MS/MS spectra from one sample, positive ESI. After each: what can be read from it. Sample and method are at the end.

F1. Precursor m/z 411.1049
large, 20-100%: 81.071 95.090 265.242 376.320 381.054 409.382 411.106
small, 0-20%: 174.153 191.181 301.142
Tentative composition C20H20NaO8+. A better scan would help confirm this. Much of the strong signal is not assigned to this ion. Elutes at 9.5 min.

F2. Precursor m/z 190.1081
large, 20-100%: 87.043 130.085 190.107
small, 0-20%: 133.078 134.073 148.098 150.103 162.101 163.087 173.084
Tentative composition C8H16NO4+. Elutes at 9.5 min.

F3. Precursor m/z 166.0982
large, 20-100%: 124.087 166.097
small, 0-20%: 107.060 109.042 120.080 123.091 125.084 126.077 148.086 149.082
C8H12N3O+; most likely C8H11N3O as [M+H]+. No structure assigned. A better scan would help confirm this. Elutes at 9.5 min.
Peak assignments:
  107.060 = C6H7N2+ (C2H5NO lost)
  123.091 = C7H11N2+ (HNCO lost)
  124.087 = C6H10N3+ (C2H2O lost)
  166.097 = C8H12N3O+ precursor
Ranked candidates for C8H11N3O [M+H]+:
  N-(4,6-dimethylpyrimidin-2-yl)acetamide, CC(=O)Nc1nc(C)cc(C)n1: 28%
  N-(2,4-diaminophenyl)acetamide, CC(=O)Nc1ccc(N)cc1N: 4%
  other: 68%

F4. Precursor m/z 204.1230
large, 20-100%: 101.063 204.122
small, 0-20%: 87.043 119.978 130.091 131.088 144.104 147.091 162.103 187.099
Tentative composition C9H18NO4+. Elutes at 9.5 min.

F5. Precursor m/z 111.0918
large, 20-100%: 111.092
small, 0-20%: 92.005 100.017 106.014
Tentative composition C6H11N2+. Elutes at 9.6 min.

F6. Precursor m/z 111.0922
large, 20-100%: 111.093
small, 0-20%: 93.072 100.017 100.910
Tentative composition C6H11N2+. Elutes at 9.6 min.

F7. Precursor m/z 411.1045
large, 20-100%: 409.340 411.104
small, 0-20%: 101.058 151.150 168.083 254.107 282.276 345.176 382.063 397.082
Tentative composition C20H20NaO8+. A better scan would help confirm this. Elutes at 9.6 min.

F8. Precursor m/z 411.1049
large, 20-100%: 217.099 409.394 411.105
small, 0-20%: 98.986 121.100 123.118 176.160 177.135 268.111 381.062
Tentative composition C20H20NaO8+. A better scan would help confirm this. Elutes at 9.6 min.

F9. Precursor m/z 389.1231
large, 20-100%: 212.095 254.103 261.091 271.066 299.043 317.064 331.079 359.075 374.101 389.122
C20H21O8+; most likely C20H20O8 as [M+H]+. No structure assigned. Elutes at 9.6 min.

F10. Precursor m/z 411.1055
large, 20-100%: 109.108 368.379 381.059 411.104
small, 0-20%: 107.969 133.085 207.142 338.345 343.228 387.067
Tentative composition C20H20NaO8+. Much of the strong signal is not assigned to this ion. Elutes at 9.7 min.

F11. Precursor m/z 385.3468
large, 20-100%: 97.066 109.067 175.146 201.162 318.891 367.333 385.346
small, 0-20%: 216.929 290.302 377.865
Tentative composition C27H45O+. Much of the strong signal is not assigned to this ion. Elutes at 9.7 min.

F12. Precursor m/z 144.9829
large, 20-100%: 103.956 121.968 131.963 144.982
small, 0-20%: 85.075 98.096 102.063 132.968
Likely inorganic or metal-containing ion. Elutes at 9.8 min.

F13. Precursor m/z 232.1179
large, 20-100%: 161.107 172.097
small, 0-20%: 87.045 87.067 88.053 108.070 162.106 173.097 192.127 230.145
Tentative composition C10H18NO5+. Elutes at 9.8 min.

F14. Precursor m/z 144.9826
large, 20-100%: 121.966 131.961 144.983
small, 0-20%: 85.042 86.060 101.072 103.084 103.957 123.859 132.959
Likely iron adduct ion: FeC3H7NO2+. Elutes at 9.8 min.

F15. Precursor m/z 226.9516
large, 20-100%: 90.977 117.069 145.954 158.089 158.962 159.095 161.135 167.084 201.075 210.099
Likely inorganic or metal-containing ion. A better scan would help confirm this. Elutes at 9.8 min.

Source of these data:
Organism or sample type: Homo sapiens
Instrument: maXis
Preparation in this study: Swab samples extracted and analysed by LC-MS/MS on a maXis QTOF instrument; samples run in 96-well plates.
Material: skin of right hand
Title: Amazon skin and environmental samples
